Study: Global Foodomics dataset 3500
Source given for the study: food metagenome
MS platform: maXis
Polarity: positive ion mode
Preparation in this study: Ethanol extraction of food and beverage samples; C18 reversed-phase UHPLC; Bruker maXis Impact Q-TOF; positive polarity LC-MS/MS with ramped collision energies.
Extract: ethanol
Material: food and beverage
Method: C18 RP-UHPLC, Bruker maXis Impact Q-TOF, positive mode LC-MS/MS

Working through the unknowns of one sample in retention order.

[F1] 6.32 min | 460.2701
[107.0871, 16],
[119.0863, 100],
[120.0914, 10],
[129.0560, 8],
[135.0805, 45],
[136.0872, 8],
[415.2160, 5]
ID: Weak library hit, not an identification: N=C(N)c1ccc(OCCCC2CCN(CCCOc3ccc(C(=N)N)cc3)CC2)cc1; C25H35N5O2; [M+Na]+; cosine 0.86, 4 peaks. Low-mass fragments fit 136.0872 C7H10N3+, 119.0863 C9H11+.

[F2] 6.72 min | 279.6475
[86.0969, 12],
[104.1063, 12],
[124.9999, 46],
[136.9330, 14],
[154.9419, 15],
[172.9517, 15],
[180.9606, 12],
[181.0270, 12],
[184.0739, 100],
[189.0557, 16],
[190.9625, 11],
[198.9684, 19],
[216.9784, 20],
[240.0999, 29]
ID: Reads as inorganic or metal-containing ion. A better scan would help confirm this. Confidence 0.69.

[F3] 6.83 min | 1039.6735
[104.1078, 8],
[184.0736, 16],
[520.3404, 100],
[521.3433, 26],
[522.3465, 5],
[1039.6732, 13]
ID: Ion formula probably C52H101N2O14P2+. Some main peaks are unassigned, so the spectrum may be mixed.

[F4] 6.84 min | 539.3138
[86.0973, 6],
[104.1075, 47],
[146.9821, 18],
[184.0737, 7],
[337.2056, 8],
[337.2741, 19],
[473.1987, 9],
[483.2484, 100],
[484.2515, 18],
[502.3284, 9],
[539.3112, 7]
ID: Low-mass fragments fit 104.1075 C5H14NO+, 86.0973 C5H12N+.

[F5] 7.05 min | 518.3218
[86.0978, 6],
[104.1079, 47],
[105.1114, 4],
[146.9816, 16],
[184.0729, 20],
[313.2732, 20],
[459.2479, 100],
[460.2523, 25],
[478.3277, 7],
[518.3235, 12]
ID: A weak lead: LPC 16:0, C24H50NO7P, [M+Na]+.

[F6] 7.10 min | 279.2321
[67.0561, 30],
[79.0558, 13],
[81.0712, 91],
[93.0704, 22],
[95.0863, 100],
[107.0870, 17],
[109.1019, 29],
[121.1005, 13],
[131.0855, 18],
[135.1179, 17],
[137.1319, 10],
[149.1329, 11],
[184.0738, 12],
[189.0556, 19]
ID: The ion is C18H31O2+. Likely class: Fatty Acyls. A better scan would help confirm this. Confidence 0.98.
Peak formulas, by exact mass: 149.1329 C11H17+ | 135.1179 C10H15+ | 131.0855 C10H11+ | 109.1019 C8H13+ | 95.0863 C7H11+ | 93.0704 C7H9+

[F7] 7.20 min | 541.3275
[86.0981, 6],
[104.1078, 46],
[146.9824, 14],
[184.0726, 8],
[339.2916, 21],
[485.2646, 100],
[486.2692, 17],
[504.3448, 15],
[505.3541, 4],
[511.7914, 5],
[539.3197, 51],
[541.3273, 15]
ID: Precursor loses C4H8 to 485.2646. Low-mass fragments fit 104.1078 C5H14NO+.

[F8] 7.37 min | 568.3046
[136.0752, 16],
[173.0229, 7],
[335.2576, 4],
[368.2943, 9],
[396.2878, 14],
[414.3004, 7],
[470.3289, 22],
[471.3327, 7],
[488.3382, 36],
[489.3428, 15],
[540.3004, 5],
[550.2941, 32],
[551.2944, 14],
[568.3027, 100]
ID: Precursor loses H2O to 550.2941, HPO3 to 488.3382, H3PO4 to 470.3289.

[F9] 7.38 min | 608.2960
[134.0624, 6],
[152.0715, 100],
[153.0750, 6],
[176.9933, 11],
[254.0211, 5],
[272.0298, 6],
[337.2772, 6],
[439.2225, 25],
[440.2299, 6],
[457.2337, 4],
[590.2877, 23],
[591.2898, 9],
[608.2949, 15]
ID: Ion formula probably C29H48NNaO9P+. Confidence 0.55.
Peak formulas, by exact mass: 608.2949 C29H48NNaO9P+ precursor | 590.2877 C29H46NNaO8P+ | 457.2337 C21H39NaO7P+ | 439.2225 C21H37NaO6P+ | 272.0298 C8H12NNaO6P+ | 176.9933 C3H7NaO5P+ | 152.0715 C8H10NO2+

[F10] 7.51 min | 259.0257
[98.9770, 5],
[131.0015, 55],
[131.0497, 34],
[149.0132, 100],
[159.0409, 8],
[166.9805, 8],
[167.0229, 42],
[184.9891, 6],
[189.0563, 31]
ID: Reads as metal adduct ion. Confidence 0.82.

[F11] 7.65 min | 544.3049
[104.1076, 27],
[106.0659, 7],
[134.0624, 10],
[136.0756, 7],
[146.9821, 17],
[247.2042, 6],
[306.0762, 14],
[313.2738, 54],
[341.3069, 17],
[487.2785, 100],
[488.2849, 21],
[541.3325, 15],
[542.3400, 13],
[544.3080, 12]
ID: Low-mass fragments fit 106.0659 C7H8N+, 104.1076 C5H14NO+.

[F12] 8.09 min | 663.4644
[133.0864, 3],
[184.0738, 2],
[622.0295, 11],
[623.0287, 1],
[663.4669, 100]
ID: Ion formula probably C33H68NaO11+. This ion alone may not settle the call.

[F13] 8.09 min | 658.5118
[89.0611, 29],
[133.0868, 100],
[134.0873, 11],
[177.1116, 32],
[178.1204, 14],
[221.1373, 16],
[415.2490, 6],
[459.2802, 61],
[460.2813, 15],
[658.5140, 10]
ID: Ion formula probably C33H72NO11+. A better scan would help confirm this. Confidence 0.76.
Peak formulas, by exact mass: 658.5140 C33H72NO11+ precursor | 459.2802 C20H43O11+ | 133.0868 C6H13O3+
Candidates for C33H68O11 [M+NH4]+, with the chance of each: C13-Alcohol-10-ethoxylate, CCCCCCCCCCCCCOCCOCCOCCOCCOCCOCCOCCOCCOCCOCCO: 0.13 | CCCCCCCCCCCC(C)OCCOCCOCCOCCOCCOCCOCCOCCOCCOCCO: 0.05 | something else: 0.82

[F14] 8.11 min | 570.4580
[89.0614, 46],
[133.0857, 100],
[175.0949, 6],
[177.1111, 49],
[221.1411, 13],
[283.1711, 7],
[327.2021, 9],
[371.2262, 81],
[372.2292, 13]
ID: The ion is C29H64NO9+. A better scan would help confirm this.

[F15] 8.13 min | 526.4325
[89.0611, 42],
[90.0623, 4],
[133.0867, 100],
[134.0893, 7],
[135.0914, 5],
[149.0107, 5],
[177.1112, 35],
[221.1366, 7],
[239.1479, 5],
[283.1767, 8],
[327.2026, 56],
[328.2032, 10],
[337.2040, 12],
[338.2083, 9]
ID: Likely formula C27H56O8 ([M+NH4]+, ion C27H60NO8+). Likely class: Organooxygen compounds. A better scan would help confirm this. Confidence 0.92.
Peak formulas, by exact mass: 327.2026 C14H31O8+ | 283.1767 C12H27O7+
Candidates for C27H56O8 [M+NH4]+, with the chance of each: CCCCCCCCCCCCCOCCOCCOCCOCCOCCOCCOCCO: 0.15 | CCCCCCCCCCCC(C)OCCOCCOCCOCCOCCOCCOCCO (in silico): 0.08 | something else: 0.77
